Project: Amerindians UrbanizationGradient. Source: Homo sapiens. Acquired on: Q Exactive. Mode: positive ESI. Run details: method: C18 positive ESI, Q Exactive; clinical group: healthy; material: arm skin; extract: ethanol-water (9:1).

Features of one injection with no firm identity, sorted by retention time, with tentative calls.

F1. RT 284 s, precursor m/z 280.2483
263.222, 259 C14H31O4+ loss of NH3 / 151.097, 536 C6H15O4+ loss of C8H19N / 133.086, 288 / 123.117, 55 C9H15+ loss of C5H19NO4 /
109.101, 94 C8H13+ loss of C6H21NO4 / 107.070, 57 C4H11O3+ loss of C10H23NO / 99.080, 52 C6H11O+ loss of C8H23NO3 / 95.086, 193 C7H11+ loss of C7H23NO4 /
89.060, 1000 / 81.070, 182 C6H9+ loss of C8H25NO4 / 71.086, 509 C5H11+ / 69.070, 63 C5H9+ /
67.055, 119 C5H7+ / 57.070, 281 C4H9+
ID: [M+NH4]+ of C14H30O4; best candidate, uncertain: 2-[2-(2-octoxyethoxy)ethoxy]ethanol, CCCCCCCCOCCOCCOCCO. Class: Organooxygen compounds. Confidence 0.58.
Chance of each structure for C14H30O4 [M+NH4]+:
- 2-[2-(2-octoxyethoxy)ethoxy]ethanol, CCCCCCCCOCCOCCOCCO 0.58
- 2-[2-[2-(2-ethylhexoxy)ethoxy]ethoxy]ethanol, CCCCC(CC)COCCOCCOCCO 0.04
- none of these 0.38

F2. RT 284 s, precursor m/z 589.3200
415.233, 195 C21H35O8+ loss of C8H14O4 / 401.218, 373 C20H33O8+ loss of C9H16O4 / 397.222, 192 C21H33O7+ loss of C8H16O5 / 383.207, 300 C20H31O7+ /
245.138, 163 C12H21O5+ / 227.128, 1000 C12H19O4+ / 213.112, 434 C11H17O4+ / 189.112, 604 C9H17O4+ /
175.097, 276 C8H15O4+ / 153.091, 205 C9H13O2+ / 125.096, 713 / 111.081, 189 C7H11O+ /
97.101, 469 C7H13+ / 83.086, 405 C6H11+
ID: Best ion formula, uncertain: C29H49O12+.

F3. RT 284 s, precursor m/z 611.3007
611.301, 1000 C29H48NaO12+ (precursor) / 437.213, 147 C21H34NaO8+ loss of C8H14O4 / 423.199, 320 / 227.128, 157 C12H19O4+ /
213.112, 109 C11H17O4+ / 211.094, 344 C9H16NaO4+ / 197.078, 168 C8H14NaO4+ / 189.112, 95 C9H17O4+ /
125.096, 224 / 111.080, 81 C7H11O+ / 107.086, 107 C8H11+ / 97.101, 154 C7H13+ /
93.070, 75 C7H9+ / 83.086, 120 C6H11+
ID: Best ion formula, uncertain: C29H48NaO12+.

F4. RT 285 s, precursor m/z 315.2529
279.232, 803 C18H31O2+ loss of 2 H2O / 279.196, 327 / 125.096, 476 / 121.101, 342 /
109.101, 558 C8H13+ / 107.086, 390 C8H11+ / 99.080, 857 C6H11O+ / 97.101, 436 C7H13+ /
95.086, 1000 C7H11+ / 93.070, 319 C7H9+ / 83.086, 327 C6H11+ / 81.070, 911 C6H9+ /
71.086, 699 C5H11+ / 67.055, 638 C5H7+
ID: C18H35O4+; most likely C18H34O4 as [M+H]+. No structure assigned. Confidence 0.76.
Chance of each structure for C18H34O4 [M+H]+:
- 18-hydroxy-(9,10)-epoxy-octadecanoate, O=C(O)CCCCCCCC1OC1CCCCCCCCO 0.10
- none of these 0.90

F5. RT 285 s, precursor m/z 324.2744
307.247, 400 C16H35O5+ loss of NH3 / 201.185, 59 / 195.123, 263 C8H19O5+ loss of C8H19N / 177.112, 88 C8H17O4+ loss of C8H21NO /
157.159, 30 / 151.097, 45 C6H15O4+ loss of C10H23NO / 133.086, 351 / 113.133, 30 /
107.070, 63 C4H11O3+ / 89.060, 1000 C4H9O2+ / 73.065, 42 C4H9O+ / 71.086, 394 C5H11+ /
69.070, 41 C5H9+ / 57.070, 223 C4H9+
ID: [M+NH4]+ of C16H34O5; best candidate, uncertain: CCCCCCCCOCCOCCOCCOCCO. Confidence 0.65.
Chance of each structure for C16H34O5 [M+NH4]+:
- CCCCCCCCOCCOCCOCCOCCO 0.65
- none of these 0.35

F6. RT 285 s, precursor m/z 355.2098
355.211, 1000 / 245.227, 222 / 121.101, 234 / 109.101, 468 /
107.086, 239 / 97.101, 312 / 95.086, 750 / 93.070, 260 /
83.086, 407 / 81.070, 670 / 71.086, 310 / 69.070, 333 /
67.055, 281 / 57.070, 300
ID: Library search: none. Tentative formulas, best first: C19H31O6+ (100% of fragment height). Small ions: 109.101 C8H13+, 107.086 C8H11+, 97.101 C7H13+, 95.086 C7H11+, 93.070 C7H9+, 83.086 C6H11+, 81.070 C6H9+, 71.086 C5H11+, 69.070 C5H9+, 67.055 C5H7+, 57.070 C4H9+.

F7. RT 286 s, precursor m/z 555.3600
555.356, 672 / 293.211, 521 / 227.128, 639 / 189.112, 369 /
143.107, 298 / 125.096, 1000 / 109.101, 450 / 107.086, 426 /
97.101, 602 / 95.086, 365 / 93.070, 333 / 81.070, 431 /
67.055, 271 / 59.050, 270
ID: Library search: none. No confident formula. Small ions: 109.101 C8H13+, 107.086 C8H11+, 97.101 C7H13+, 95.086 C7H11+, 93.070 C7H9+, 81.070 C6H9+, 67.055 C5H7+, 59.050 C3H7O+.

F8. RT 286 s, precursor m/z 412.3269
395.300, 176 C20H43O7+ loss of NH3 / 283.175, 81 C12H27O7+ loss of C8H19N / 245.211, 36 / 201.185, 103 C12H25O2+ /
177.112, 129 C8H17O4+ / 157.159, 35 / 133.086, 415 / 117.091, 31 /
113.132, 39 / 89.060, 1000 C4H9O2+ / 73.065, 51 C4H9O+ / 71.086, 356 C5H11+ /
69.070, 40 C5H9+ / 57.070, 203 C4H9+
ID: C20H46NO7+; most likely C20H42O7 as [M+NH4]+. No structure assigned. This scan alone may not settle the call. Confidence 0.91.
Chance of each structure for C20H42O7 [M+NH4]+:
- CCCCCCCCOCCOCCOCCOCCOCCOCCO 0.34
- none of these 0.66

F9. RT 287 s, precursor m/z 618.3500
583.311, 242 C30H47O11+ loss of H2O + NH3 / 413.217, 483 C21H33O8+ / 397.222, 257 C21H33O7+ / 227.128, 1000 C12H19O4+ /
189.112, 462 C9H17O4+ / 187.097, 133 C9H15O4+ / 171.102, 105 C9H15O3+ / 153.091, 200 C9H13O2+ /
141.091, 127 C8H13O2+ / 125.096, 460 / 123.081, 442 / 97.101, 268 C7H13+ /
95.086, 152 C7H11+ / 81.070, 156 C6H9+
ID: Best ion formula, uncertain: C30H52NO12+. This ion alone may not settle the call. Confidence 0.75.

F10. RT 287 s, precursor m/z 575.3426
415.233, 197 C21H35O8+ loss of C8H16O3 / 387.238, 386 C20H35O7+ loss of C9H16O4 / 369.228, 335 C20H33O6+ / 245.138, 220 C12H21O5+ /
227.128, 787 C12H19O4+ / 189.112, 885 C9H17O4+ / 171.102, 178 C9H15O3+ / 153.091, 151 C9H13O2+ /
125.096, 1000 / 107.086, 208 C8H11+ / 97.101, 686 C7H13+ / 83.086, 203 C6H11+ /
67.055, 113 C5H7+ / 55.055, 166 C4H7+
ID: Best ion formula, uncertain: C29H51O11+.

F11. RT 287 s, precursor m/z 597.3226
597.323, 1000 C29H50NaO11+ (precursor) / 437.214, 86 C21H34NaO8+ loss of C8H16O3 / 409.220, 266 / 227.128, 158 C12H19O4+ /
211.094, 208 C9H16NaO4+ / 189.112, 93 C9H17O4+ / 183.100, 108 C8H16NaO3+ / 135.081, 36 C9H11O+ /
125.096, 173 / 107.086, 64 C8H11+ / 97.101, 164 C7H13+ / 83.086, 53 C6H11+ /
81.070, 36 C6H9+ / 55.055, 44 C4H7+
ID: Best ion formula, uncertain: C29H50NaO11+.

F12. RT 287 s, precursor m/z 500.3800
295.190, 478 / 277.180, 329 / 195.102, 664 C11H15O3+ / 183.102, 460 C10H15O3+ /
177.112, 163 C8H17O4+ / 167.107, 360 C10H15O2+ / 153.091, 199 C9H13O2+ / 151.112, 222 C10H15O+ /
149.096, 167 C10H13O+ / 133.086, 490 / 125.096, 199 / 89.060, 1000 C4H9O2+ /
71.086, 388 C5H11+ / 57.070, 208 C4H9+
ID: C24H54NO9+; most likely C24H50O9 as [M+NH4]+. No structure assigned. Confidence 0.71.
Chance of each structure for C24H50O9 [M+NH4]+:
- CCCCCCCCOCCOCCOCCOCCOCCOCCOCCOCCO 0.36
- none of these 0.64

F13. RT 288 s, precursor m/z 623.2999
623.301, 1000 C30H48NaO12+ (precursor) / 437.215, 143 / 435.198, 209 C21H32NaO8+ loss of C9H16O4 / 227.128, 309 C12H19O4+ /
211.094, 209 C9H16NaO4+ / 209.079, 463 C9H14NaO4+ / 189.112, 127 C9H17O4+ / 125.096, 337 /
123.081, 131 / 123.041, 181 C5H8NaO2+ / 109.101, 174 C8H13+ / 107.086, 154 C8H11+ /
97.101, 208 C7H13+ / 95.086, 145 C7H11+
ID: Best ion formula, uncertain: C30H48NaO12+. Confidence 0.58.

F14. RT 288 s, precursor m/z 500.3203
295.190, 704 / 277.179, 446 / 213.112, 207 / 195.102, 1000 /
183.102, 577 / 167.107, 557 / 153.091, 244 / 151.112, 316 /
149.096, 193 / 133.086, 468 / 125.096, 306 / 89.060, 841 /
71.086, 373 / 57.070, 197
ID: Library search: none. Tentative formulas, best first: C26H46NO8+ (100% of fragment height). Small ions: 89.060 C4H9O2+, 71.086 C5H11+, 57.070 C4H9+.

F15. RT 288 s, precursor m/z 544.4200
133.086, 427 / 125.096, 408 / 111.081, 174 C7H11O+ / 109.101, 176 C8H13+ /
107.086, 269 C8H11+ / 99.044, 254 C5H7O2+ / 97.101, 174 C7H13+ / 95.086, 202 C7H11+ /
89.060, 1000 / 81.070, 220 C6H9+ / 71.086, 326 C5H11+ / 71.049, 211 C4H7O+ /
59.050, 216 C3H7O+ / 57.070, 184 C4H9+
ID: C30H58NO7+; most likely C30H54O7 as [M+NH4]+. No structure assigned. This scan alone may not settle the call. Confidence 0.76.

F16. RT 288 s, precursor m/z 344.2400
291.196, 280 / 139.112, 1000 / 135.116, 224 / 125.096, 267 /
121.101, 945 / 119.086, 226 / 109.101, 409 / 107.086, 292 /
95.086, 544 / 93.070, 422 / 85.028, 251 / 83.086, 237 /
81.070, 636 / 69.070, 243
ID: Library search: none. No confident formula. Small ions: 135.116 C10H15+, 119.086 C9H11+, 109.101 C8H13+, 107.086 C8H11+, 95.086 C7H11+, 93.070 C7H9+, 85.028 C4H5O2+, 83.086 C6H11+, 81.070 C6H9+, 69.070 C5H9+.

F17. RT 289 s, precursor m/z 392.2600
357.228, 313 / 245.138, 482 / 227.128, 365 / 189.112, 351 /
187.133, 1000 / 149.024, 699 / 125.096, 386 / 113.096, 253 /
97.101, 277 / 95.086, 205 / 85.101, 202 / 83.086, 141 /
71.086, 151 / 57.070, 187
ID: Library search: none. No confident formula. Small ions: 97.101 C7H13+, 95.086 C7H11+, 85.101 C6H13+, 83.086 C6H11+, 71.086 C5H11+, 57.070 C4H9+.

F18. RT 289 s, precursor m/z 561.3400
561.342, 1000 C30H50NaO8+ (precursor) / 245.137, 261 / 227.128, 510 C12H19O4+ / 213.112, 307 C11H17O4+ /
189.112, 547 C9H17O4+ / 125.096, 834 / 111.081, 275 C7H11O+ / 109.102, 257 C8H13+ /
107.086, 383 C8H11+ / 97.101, 473 C7H13+ / 95.086, 330 C7H11+ / 83.086, 434 C6H11+ /
81.070, 288 C6H9+ / 55.055, 248 C4H7+
ID: Best ion formula, uncertain: C30H50NaO8+. The call may need more than this one scan. Confidence 0.51.

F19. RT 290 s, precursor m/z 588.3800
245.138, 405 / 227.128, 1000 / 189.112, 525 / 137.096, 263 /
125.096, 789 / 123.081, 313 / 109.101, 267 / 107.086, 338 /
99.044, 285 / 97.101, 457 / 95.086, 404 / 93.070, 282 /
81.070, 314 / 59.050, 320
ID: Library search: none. Tentative formulas, best first: C34H55NO5P+ (100% of fragment height). Small ions: 109.101 C8H13+, 107.086 C8H11+, 97.101 C7H13+, 95.086 C7H11+, 93.070 C7H9+, 81.070 C6H9+, 59.050 C3H7O+.

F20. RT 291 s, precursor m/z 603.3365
415.233, 405 C21H35O8+ loss of C9H16O4 / 397.222, 368 C21H33O7+ / 379.212, 82 C21H31O6+ / 245.138, 98 C12H21O5+ /
227.128, 1000 C12H19O4+ / 189.112, 616 C9H17O4+ / 171.102, 138 C9H15O3+ / 153.091, 244 C9H13O2+ /
125.096, 738 / 107.086, 140 C8H11+ / 97.101, 500 C7H13+ / 83.086, 139 C6H11+ /
67.055, 80 C5H7+ / 55.055, 87 C4H7+
ID: Best ion formula, uncertain: C30H51O12+.

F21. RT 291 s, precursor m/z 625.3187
625.320, 1000 C30H50NaO12+ (precursor) / 437.215, 420 / 227.128, 302 C12H19O4+ / 211.094, 569 C9H16NaO4+ /
189.112, 146 C9H17O4+ / 171.102, 38 C9H15O3+ / 135.080, 38 C9H11O+ / 125.096, 248 /
107.086, 62 C8H11+ / 97.101, 177 C7H13+ / 87.044, 34 C4H7O2+ / 83.086, 64 C6H11+ /
81.070, 36 C6H9+ / 55.055, 47 C4H7+
ID: Best ion formula, uncertain: C30H50NaO12+.

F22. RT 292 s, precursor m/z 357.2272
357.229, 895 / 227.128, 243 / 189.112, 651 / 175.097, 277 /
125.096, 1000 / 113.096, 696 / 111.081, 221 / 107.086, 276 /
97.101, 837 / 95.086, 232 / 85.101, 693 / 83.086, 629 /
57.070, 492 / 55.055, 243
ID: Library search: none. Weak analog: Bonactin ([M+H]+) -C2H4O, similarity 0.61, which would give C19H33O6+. Tentative formulas, best first: C19H33O6+ (100% of fragment height). Top candidate: [M+H]+ of C19H32O6. Under C19H33O6+: fragments: 227.128 C12H19O4+, 189.112 C9H17O4+, 175.097 C8H15O4+, 113.096 C7H13O+, 111.081 C7H11O+, 107.086 C8H11+, 97.101 C7H13+, 95.086 C7H11+, 85.101 C6H13+, 83.086 C6H11+, 57.070 C4H9+, 55.055 C4H7+.

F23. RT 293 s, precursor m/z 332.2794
297.242, 191 C18H33O3+ loss of H2O + NH3 / 279.232, 1000 C18H31O2+ loss of 2 H2O + NH3 / 261.221, 362 C18H29O+ loss of H9NO3 / 243.211, 318 C18H27+ loss of H11NO4 /
135.117, 190 C10H15+ loss of C8H23NO4 / 121.101, 346 / 109.101, 247 C8H13+ / 107.086, 262 C8H11+ /
95.086, 451 C7H11+ / 93.070, 228 C7H9+ / 83.086, 188 C6H11+ / 81.070, 411 C6H9+ /
71.086, 199 C5H11+ / 67.055, 206 C5H7+
ID: C18H38NO4+; most likely C18H34O4 as [M+NH4]+. No structure assigned. Confidence 0.93.

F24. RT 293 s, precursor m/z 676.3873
471.260, 108 C24H39O9+ / 453.249, 266 C24H37O8+ / 415.233, 222 C21H35O8+ / 397.222, 187 C21H33O7+ /
227.128, 1000 C12H19O4+ / 191.107, 121 C12H15O2+ / 189.112, 308 C9H17O4+ / 181.123, 112 C11H17O2+ /
163.112, 126 C11H15O+ / 125.096, 336 / 109.101, 106 C8H13+ / 107.086, 119 C8H11+ /
97.101, 195 C7H13+ / 59.050, 103 C3H7O+
ID: Best ion formula, uncertain: C33H58NO13+. This scan alone may not settle the call. Confidence 0.56.

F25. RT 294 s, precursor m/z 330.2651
277.216, 568 C18H29O2+ loss of 2 H2O + NH3 / 149.133, 412 C11H17+ loss of C7H19NO4 / 135.117, 566 C10H15+ loss of C8H21NO4 / 123.117, 378 C9H15+ /
121.101, 729 / 109.101, 582 C8H13+ / 107.086, 432 C8H11+ / 97.101, 526 C7H13+ /
95.086, 798 C7H11+ / 93.070, 538 C7H9+ / 83.086, 632 C6H11+ / 81.070, 1000 C6H9+ /
69.070, 593 C5H9+ / 67.055, 602 C5H7+
ID: Tentatively CCCCCC1OC1CC1OC1CCCCCCCC(=O)O or a related isomer (C18H32O4, [M+NH4]+). Confidence 0.51.
Chance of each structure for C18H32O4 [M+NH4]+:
- CCCCCC1OC1CC1OC1CCCCCCCC(=O)O 0.41
- none of these 0.59

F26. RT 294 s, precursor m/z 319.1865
319.188, 311 C17H28NaO4+ (precursor) / 170.118, 260 / 125.096, 595 / 123.117, 1000 C9H15+ loss of C8H13NaO4 /
122.109, 328 / 107.086, 312 C8H11+ / 99.081, 164 C6H11O+ / 86.060, 315 /
84.045, 872 / 83.086, 175 C6H11+ / 83.049, 393 C5H7O+ / 81.070, 172 C6H9+ /
56.050, 350 / 55.055, 318 C4H7+
ID: C17H28NaO4+; most likely C17H28O4 as [M+Na]+. No structure assigned. This scan alone may not settle the call. Confidence 0.70.

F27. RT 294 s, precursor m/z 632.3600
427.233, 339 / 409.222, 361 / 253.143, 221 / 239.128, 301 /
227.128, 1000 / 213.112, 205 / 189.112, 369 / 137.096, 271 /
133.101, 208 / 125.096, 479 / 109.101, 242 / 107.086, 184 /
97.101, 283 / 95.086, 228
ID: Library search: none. Tentative formulas, best first: C38H50NO7+ (96% of fragment height). Small ions: 109.101 C8H13+, 107.086 C8H11+, 97.101 C7H13+, 95.086 C7H11+.

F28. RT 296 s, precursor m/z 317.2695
263.237, 456 C18H31O+ loss of 3 H2O / 245.227, 504 C18H29+ loss of H8O4 / 135.117, 419 C10H15+ loss of C8H22O4 / 133.101, 443 /
121.101, 504 / 109.101, 609 C8H13+ / 107.086, 437 C8H11+ / 97.101, 949 C7H13+ /
95.086, 973 C7H11+ / 83.086, 884 C6H11+ / 81.070, 769 C6H9+ / 69.070, 1000 C5H9+ /
60.045, 964 / 57.070, 514 C4H9+
ID: Likely 9,10-Dihydroxystearic acid, CCCCCCCCC(O)C(O)CCCCCCCC(=O)O or a close isomer (C18H36O4, [M+H]+). Class: Fatty Acyls. Confidence 0.82.

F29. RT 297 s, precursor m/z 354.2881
319.227, 59 / 123.117, 49 C9H15+ / 121.101, 76 / 109.101, 93 C8H13+ /
107.086, 76 C8H11+ / 103.075, 1000 C5H11O2+ / 95.086, 128 C7H11+ / 93.070, 85 C7H9+ /
87.044, 78 C4H7O2+ / 81.070, 111 C6H9+ / 67.055, 60 C5H7+ / 59.050, 142 C3H7O+ /
57.070, 54 C4H9+ / 55.055, 51 C4H7+
ID: [M+NH4]+ of C17H36O6; best candidate, uncertain: CCCCOCCOCCOCOCCOCCOCCCC. Confidence 0.51.
Chance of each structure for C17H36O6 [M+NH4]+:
- CCCCOCCOCCOCOCCOCCOCCCC 0.51
- CC(C)COCCOCCOCOCCOCCOCC(C)C 0.06
- none of these 0.43
